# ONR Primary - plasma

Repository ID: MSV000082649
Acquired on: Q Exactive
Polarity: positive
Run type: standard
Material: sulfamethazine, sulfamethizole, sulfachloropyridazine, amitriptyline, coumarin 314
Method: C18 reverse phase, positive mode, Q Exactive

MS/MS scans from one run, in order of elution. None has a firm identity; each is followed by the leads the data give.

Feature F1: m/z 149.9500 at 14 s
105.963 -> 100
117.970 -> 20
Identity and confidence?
Reads as inorganic or metal-containing ion.

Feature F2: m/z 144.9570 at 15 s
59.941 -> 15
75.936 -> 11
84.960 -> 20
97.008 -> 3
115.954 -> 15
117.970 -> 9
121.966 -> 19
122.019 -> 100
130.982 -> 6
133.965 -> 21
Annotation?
Reads as inorganic or metal-containing ion.

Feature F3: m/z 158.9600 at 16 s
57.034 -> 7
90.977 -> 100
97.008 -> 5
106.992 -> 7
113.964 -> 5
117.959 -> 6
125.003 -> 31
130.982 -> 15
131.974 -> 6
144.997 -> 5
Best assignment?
Reads as inorganic or metal-containing ion.

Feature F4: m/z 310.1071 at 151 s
91.913 -> 4
238.086 -> 41 "C15H12NO2+ (C3H4O2 lost)"
282.076 -> 28 "C16H12NO4+ (C2H4 lost)"
310.108 -> 100 "precursor"
What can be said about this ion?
Ion C18H16NO4+, likely [M+H]+ of C18H15NO4; structure open.
Ranked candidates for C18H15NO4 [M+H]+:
ethyl 4-(1,3-dioxo-4H-isoquinolin-2-yl)benzoate, CCOC(=O)c1ccc(N2C(=O)Cc3ccccc3C2=O)cc1 37%
ethyl 2-(4-hydroxyphenyl)-4-oxoquinoline-1-carboxylate, CCOC(=O)n1c(-c2ccc(O)cc2)cc(=O)c2ccccc21 7%
other 56%

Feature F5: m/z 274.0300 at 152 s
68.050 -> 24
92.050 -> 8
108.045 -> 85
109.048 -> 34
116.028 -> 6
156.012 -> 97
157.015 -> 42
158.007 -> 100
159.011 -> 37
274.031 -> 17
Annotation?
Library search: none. No formula scored well.

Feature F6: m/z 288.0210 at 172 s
68.050 -> 15 "C4H6N+"
69.053 -> 6
92.050 -> 9 "C6H6N+ (C4H5ClN2O3S lost)"
108.044 -> 68 "C6H6NO+ (C4H5ClN2O2S lost)"
109.048 -> 40
156.011 -> 100 "C6H6NO2S+ (C4H5ClN2O lost)"
157.015 -> 94
158.007 -> 33
159.011 -> 11
288.020 -> 20 "precursor"
What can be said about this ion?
Tentatively Cc1onc(NS(=O)(=O)c2ccc(N)cc2)c1Cl (C10H10ClN3O3S, [M+H]+).
Ranked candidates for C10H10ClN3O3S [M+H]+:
Cc1onc(NS(=O)(=O)c2ccc(N)cc2)c1Cl 66%
other 34%

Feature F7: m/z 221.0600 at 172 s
107.061 -> 2
108.068 -> 4
185.082 -> 15 "C10H9N4+ (HCl lost)"
186.090 -> 46 "C10H10N4+•"
187.093 -> 2
221.059 -> 100 "precursor"
Annotation?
Ion C10H10ClN4+, likely [M+H]+ of C10H9ClN4; structure open. A better scan would help confirm this.
Ranked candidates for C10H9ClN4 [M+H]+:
4-N-(6-chloropyridazin-3-yl)benzene-1,4-diamine, Nc1ccc(Nc2ccc(Cl)nn2)cc1 21%
4-N-(5-chloropyrimidin-2-yl)benzene-1,4-diamine, Nc1ccc(Nc2ncc(Cl)cn2)cc1 3%
other 76%

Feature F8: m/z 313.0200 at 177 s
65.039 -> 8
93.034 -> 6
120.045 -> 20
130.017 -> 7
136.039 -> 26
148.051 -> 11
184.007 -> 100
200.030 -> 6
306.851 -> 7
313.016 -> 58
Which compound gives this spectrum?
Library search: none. No formula scored well.

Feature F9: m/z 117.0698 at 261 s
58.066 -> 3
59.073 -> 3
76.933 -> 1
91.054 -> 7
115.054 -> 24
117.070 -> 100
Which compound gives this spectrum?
The ion is C9H9+.

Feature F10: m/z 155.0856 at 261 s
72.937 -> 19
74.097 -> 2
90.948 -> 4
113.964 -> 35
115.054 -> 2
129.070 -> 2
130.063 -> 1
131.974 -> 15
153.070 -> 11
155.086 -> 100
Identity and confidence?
Ion formula probably C12H11+. May be an in-source fragment.

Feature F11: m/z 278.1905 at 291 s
80.948 -> 37
84.081 -> 6 "C5H10N+ (C15H14 lost)"
91.054 -> 31 "C7H7+ (C13H17N lost)"
105.070 -> 28 "C8H9+ (C12H15N lost)"
117.070 -> 20 "C9H9+ (C11H15N lost)"
191.085 -> 13 "C15H11+ (C5H13N lost)"
218.110 -> 4
233.133 -> 36 "C18H17+ (C2H7N lost)"
247.000 -> 4
278.190 -> 100 "precursor"
Identity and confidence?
The ion is C20H24N+. Class: Dibenzocycloheptenes.

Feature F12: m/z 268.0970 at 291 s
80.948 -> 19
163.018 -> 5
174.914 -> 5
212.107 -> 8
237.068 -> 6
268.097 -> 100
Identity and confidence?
Ion formula probably C16H14NO3+. A better scan would help confirm this.

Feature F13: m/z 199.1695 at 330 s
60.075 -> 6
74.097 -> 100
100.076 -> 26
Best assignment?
Ion formula probably C12H23O2+. Much of the strong signal is not assigned to this ion.

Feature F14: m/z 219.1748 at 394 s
57.070 -> 17 "C4H9+ (C11H14O lost)"
82.945 -> 14
117.873 -> 3
163.112 -> 5 "C11H15O+ (C4H8 lost)"
219.175 -> 100 "precursor"
Annotation?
Ion C15H23O+, likely [M+H]+ of C15H22O; structure open.
Ranked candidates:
3,5-Di-tert-butylbenzaldehyde, CC(C)(C)c1cc(C=O)cc(C(C)(C)C)c1 as [M+H]+ 21%
3,5-Di-tert-butyl-4-hydroxybenzyl alcohol, CC(C)(C)c1cc(CO)cc(C(C)(C)C)c1O as [M+H-H2O]+ 4%
1-(4-tert-butylphenyl)-2,2-dimethylpropan-1-one, CC(C)(C)C(=O)c1ccc(C(C)(C)C)cc1 as [M+H]+ 4%
other 71%

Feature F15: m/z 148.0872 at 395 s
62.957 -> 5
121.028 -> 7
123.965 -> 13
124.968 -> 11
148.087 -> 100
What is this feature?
Ion formula probably C8H10N3+. A better scan would help confirm this.

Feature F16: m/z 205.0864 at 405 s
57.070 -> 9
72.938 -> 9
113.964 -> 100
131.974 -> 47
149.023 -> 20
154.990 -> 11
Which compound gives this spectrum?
Ion formula probably C12H13O3+. The call may need more than this one scan. Much of the strong signal is not assigned to this ion.

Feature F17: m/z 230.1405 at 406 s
84.960 -> 3
105.095 -> 2
120.012 -> 2
124.087 -> 6 "C6H10N3+ (C6H6N2 lost)"
148.087 -> 11 "C8H10N3+ (C4H6N2 lost)"
185.211 -> 3
188.906 -> 3
230.141 -> 100 "precursor"
Annotation?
The ion is C12H16N5+. Class: Diazines. A better scan would help confirm this.

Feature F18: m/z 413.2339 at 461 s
64.914 -> 4
166.984 -> 5
188.983 -> 28 "C4H6NaO5S+"
242.095 -> 37
281.744 -> 5
301.108 -> 62 "C12H22NaO5S+ (C8H16 lost)"
325.887 -> 5
413.232 -> 100 "precursor"
Annotation?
Ion C20H38NaO5S+, likely [M+Na]+ of C20H38O5S; structure open.
Ranked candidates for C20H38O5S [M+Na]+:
CCCCC(CC)COC(=O)CS(=O)CC(=O)OCC(CC)CCCC (in silico) 11%
other 89%

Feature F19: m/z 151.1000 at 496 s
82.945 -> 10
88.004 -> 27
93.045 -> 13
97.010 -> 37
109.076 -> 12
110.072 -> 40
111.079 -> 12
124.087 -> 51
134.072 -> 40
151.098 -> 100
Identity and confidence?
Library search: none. No formula scored well.

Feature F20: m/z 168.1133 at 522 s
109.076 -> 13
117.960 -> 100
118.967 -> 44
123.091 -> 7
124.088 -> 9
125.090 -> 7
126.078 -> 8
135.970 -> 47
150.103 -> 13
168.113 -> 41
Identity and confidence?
Ion C8H14N3O+, likely [M+H]+ of C8H13N3O; structure open. Much of the strong signal is not assigned to this ion.

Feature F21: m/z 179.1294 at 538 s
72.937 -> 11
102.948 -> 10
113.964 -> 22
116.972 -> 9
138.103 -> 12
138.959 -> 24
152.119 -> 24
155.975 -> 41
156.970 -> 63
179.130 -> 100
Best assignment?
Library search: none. No formula scored well. Mass differences fit HCN to 152.119.

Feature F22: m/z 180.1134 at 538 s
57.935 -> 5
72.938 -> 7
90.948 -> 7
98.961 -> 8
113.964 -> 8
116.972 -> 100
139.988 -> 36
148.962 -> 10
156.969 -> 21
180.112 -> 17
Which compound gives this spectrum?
Ion formula probably C9H14N3O+. The call may need more than this one scan. Much of the strong signal is not assigned to this ion.

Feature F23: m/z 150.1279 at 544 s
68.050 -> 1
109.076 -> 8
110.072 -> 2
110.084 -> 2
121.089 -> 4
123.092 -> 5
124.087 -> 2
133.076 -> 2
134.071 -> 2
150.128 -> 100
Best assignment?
The ion is C10H16N+.

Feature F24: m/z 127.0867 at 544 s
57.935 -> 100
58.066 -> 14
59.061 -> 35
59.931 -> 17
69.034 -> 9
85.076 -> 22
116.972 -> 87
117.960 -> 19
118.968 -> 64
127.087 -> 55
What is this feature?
Ion C6H11N2O+, likely [M+H]+ of C6H10N2O; structure open. Much of the strong signal is not assigned to this ion.

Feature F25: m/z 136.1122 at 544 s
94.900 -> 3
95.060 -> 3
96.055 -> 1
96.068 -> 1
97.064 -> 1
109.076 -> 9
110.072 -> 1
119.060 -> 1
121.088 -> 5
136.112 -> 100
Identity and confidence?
The ion is C9H14N+.

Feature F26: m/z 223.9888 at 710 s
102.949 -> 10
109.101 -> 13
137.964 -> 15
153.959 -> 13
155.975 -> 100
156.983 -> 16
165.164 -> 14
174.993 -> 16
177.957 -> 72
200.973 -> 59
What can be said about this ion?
Reads as inorganic or metal-containing ion.

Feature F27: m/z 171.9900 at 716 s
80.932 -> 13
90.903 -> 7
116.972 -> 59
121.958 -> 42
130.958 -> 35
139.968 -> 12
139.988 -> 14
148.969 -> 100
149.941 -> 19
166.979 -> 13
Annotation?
Reads as inorganic or metal-containing ion.

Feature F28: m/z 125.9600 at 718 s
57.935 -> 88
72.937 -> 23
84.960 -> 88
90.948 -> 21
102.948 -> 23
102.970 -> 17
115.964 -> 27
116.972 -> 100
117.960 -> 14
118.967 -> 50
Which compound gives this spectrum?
Reads as inorganic or metal-containing ion.

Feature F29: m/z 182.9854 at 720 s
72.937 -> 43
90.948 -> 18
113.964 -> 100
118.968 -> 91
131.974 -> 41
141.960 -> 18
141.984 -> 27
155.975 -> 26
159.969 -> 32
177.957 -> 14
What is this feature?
Reads as inorganic or metal-containing ion.

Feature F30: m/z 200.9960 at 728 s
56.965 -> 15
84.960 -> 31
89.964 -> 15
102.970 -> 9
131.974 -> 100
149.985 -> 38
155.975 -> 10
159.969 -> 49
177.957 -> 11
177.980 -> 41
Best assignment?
Reads as inorganic or metal-containing ion.

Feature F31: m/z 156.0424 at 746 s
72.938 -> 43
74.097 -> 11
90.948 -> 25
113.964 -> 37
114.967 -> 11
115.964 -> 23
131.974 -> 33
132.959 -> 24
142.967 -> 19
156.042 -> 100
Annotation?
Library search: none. No formula scored well.
